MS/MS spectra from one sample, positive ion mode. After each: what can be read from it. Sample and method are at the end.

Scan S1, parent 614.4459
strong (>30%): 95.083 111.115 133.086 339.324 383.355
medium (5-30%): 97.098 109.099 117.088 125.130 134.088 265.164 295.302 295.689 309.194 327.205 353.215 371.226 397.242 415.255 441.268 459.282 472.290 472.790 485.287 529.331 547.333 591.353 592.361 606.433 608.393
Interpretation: Ion formula probably C30H64NO11+. RT 1932 s.

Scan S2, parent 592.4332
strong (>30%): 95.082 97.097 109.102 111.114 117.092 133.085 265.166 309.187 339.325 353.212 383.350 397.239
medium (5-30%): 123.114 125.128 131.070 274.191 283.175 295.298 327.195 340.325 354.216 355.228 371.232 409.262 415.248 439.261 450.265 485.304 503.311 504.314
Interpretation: By mass alone: 117.092 C6H13O2+, 109.102 C8H13+. No formula scored well. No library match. RT 1935 s.

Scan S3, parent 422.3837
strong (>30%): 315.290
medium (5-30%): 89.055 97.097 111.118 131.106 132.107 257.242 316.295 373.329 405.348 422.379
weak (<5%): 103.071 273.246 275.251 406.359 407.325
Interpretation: C23H52NO5+; most likely C23H48O5 as [M+NH4]+. No structure assigned. Some main peaks are unassigned, so the spectrum may be mixed. RT 1951 s.

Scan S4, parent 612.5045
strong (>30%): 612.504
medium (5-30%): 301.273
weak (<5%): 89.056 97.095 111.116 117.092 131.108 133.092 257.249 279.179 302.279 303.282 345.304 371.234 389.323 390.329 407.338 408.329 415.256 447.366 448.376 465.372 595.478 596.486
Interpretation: Ion formula probably C32H70NO9+. RT 1953 s.
Peak formulas, by exact mass: 612.504 = C32H70NO9+ precursor; 595.478 = C32H67O9+ (NH3 lost); 408.329 = C21H46NO6+; 407.338 = C22H47O6+; 301.273 = C18H37O3+; 279.179 = C13H27O6+; 257.249 = C16H33O2+

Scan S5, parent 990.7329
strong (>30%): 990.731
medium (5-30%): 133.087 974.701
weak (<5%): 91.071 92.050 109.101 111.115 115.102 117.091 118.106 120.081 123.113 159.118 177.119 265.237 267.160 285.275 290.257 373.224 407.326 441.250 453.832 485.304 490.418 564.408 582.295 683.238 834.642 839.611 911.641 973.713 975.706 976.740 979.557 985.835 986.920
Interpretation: By mass alone: 111.115 C8H15+, 109.101 C8H13+. No formula scored well. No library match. RT 1956 s.

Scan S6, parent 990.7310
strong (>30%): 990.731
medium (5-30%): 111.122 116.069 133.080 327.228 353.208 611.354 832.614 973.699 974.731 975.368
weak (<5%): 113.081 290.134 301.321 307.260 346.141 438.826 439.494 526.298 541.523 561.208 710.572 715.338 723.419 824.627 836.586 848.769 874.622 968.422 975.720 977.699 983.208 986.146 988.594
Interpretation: Mass differences fit NH3 to 973.699. By mass alone: 116.069 C5H10NO2+. No formula scored well. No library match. RT 1960 s.

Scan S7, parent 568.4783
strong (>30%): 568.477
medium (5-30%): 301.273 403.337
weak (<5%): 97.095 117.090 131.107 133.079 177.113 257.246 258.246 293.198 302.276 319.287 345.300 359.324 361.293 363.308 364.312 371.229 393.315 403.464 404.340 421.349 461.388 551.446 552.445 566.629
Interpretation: C30H66NO8+; most likely C30H62O8 as [M+NH4]+. No structure assigned. Class: Organooxygen compounds. RT 1964 s.
Peak formulas, by exact mass: 568.477 = C30H66NO8+ precursor; 552.445 = C29H62NO8+ (CH4 lost); 551.446 = C30H63O8+ (NH3 lost); 421.349 = C23H49O6+ (C7H17NO2 lost); 393.315 = C21H45O6+ (C9H21NO2 lost); 363.308 = C20H43O5+; 319.287 = C18H39O4+; 301.273 = C18H37O3+; 257.246 = C16H33O2+; 131.107 = C7H15O2+; 117.090 = C6H13O2+

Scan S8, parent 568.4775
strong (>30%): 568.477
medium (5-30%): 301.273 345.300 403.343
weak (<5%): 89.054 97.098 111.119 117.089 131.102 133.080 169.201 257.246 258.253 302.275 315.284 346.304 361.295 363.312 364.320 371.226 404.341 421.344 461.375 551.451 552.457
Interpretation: C30H66NO8+; most likely C30H62O8 as [M+NH4]+. No structure assigned. Class: Organooxygen compounds. RT 1967 s.
Peak formulas, by exact mass: 568.477 = C30H66NO8+ precursor; 551.451 = C30H63O8+ (NH3 lost); 363.312 = C20H43O5+; 301.273 = C18H37O3+; 257.246 = C16H33O2+; 117.089 = C6H13O2+

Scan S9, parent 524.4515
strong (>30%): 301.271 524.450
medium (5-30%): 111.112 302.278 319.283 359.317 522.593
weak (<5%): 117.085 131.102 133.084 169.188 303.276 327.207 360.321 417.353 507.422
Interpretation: Ion formula probably C28H62NO7+. Some main peaks are unassigned, so the spectrum may be mixed. RT 1979 s.

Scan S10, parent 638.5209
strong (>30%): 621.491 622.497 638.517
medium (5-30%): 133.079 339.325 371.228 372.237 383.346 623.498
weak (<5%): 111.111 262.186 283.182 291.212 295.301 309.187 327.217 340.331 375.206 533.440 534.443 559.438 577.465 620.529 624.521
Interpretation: C34H72NO9+; most likely C34H68O9 as [M+NH4]+. No structure assigned. RT 1985 s.
Peak formulas, by exact mass: 638.517 = C34H72NO9+ precursor; 621.491 = C34H69O9+ (NH3 lost); 577.465 = C32H65O8+ (C2H7NO lost); 533.440 = C30H61O7+ (C4H11NO2 lost); 371.228 = C16H35O9+; 339.325 = C22H43O2+; 309.187 = C14H29O7+
Candidates for C34H68O9 [M+NH4]+, with the chance of each: CCCCCCCCC=CCCCCCCCCOCCOCCOCCOCCOCCOCCOCCOCCO (0.40); none of these (0.60)

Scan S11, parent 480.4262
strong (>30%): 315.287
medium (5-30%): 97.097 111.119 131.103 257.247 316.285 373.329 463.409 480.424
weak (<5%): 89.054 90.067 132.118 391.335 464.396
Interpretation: Ion formula probably C26H58NO6+. Some main peaks are unassigned, so the spectrum may be mixed. RT 2002 s.

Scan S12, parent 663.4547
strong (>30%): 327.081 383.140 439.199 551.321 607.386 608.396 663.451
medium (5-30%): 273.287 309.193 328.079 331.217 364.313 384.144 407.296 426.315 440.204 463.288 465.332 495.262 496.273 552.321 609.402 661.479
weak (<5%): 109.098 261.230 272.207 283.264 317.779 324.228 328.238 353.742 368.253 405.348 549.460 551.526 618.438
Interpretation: Ion formula probably C42H64O4P+. Class: Organic phosphoric acids and derivatives. RT 2030 s.
Peak formulas, by exact mass: 663.451 = C42H64O4P+ precursor; 607.386 = C38H56O4P+ (C4H8 lost); 551.321 = C34H48O4P+ (C8H16 lost); 495.262 = C30H40O4P+ (C12H24 lost); 439.199 = C26H32O4P+; 383.140 = C22H24O4P+

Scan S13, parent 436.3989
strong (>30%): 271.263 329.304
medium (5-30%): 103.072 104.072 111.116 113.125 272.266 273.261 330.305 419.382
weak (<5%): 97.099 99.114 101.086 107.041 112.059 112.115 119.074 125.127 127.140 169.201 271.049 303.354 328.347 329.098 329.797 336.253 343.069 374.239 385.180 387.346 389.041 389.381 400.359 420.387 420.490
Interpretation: Ion formula probably C24H54NO5+. Some main peaks are unassigned, so the spectrum may be mixed. RT 2033 s.

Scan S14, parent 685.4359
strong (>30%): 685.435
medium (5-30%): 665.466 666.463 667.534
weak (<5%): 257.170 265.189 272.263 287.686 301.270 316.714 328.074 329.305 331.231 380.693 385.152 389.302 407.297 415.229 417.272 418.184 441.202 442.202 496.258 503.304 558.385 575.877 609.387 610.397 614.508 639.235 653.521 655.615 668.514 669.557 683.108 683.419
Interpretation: Ion formula probably C42H63NaO4P+. This ion alone may not settle the call. RT 2036 s.

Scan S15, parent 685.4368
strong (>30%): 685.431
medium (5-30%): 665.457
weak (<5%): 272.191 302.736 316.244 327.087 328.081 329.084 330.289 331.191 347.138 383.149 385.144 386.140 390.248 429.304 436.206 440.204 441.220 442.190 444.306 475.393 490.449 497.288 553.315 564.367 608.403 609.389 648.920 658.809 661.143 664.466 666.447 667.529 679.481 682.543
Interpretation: Ion formula probably C42H63NaO4P+. This ion alone may not settle the call. RT 2046 s.

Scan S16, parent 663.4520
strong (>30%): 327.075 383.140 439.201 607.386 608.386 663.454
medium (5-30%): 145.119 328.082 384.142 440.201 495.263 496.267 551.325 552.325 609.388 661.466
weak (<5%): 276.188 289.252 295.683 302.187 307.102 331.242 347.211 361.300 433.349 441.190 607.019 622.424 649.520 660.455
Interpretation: [M+H]+ of C42H63O4P, probably Tris(2,4-di-tert-butylphenyl)phosphate, CC(C)(C)c1ccc(OP(=O)(Oc2ccc(C(C)(C)C)cc2C(C)(C)C)Oc2ccc(C(C)(C)C)cc2C(C)(C)C)c(C(C)(C)C)c1. Class: Organic phosphoric acids and derivatives. RT 2050 s.
Peak formulas, by exact mass: 663.454 = C42H64O4P+ precursor; 607.386 = C38H56O4P+ (C4H8 lost); 551.325 = C34H48O4P+ (C8H16 lost); 495.263 = C30H40O4P+ (C12H24 lost); 439.201 = C26H32O4P+; 383.140 = C22H24O4P+; 289.252 = C20H33O+
Candidates for C42H63O4P [M+H]+, with the chance of each: Tris(2,4-di-tert-butylphenyl)phosphate, CC(C)(C)c1ccc(OP(=O)(Oc2ccc(C(C)(C)C)cc2C(C)(C)C)Oc2ccc(C(C)(C)C)cc2C(C)(C)C)c(C(C)(C)C)c1 (0.76); none of these (0.24)

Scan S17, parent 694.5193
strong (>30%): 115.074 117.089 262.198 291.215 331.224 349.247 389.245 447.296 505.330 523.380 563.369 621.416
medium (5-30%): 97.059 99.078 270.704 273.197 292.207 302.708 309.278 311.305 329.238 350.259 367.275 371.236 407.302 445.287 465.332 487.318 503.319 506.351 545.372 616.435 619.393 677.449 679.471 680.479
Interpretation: Candidate ion formulas, none certain: C40H73NO6P+ 0.18. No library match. RT 2061 s.

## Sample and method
Species: Bacillus subtilis
MS platform: micrOTOF-Q II
Run details: insecticidal activity class: A; method: C18 reverse phase, ESI positive, micrOTOF-Q II; medium: A1 liquid medium; extract: ethyl acetate; material: bacterial culture extract
Dataset: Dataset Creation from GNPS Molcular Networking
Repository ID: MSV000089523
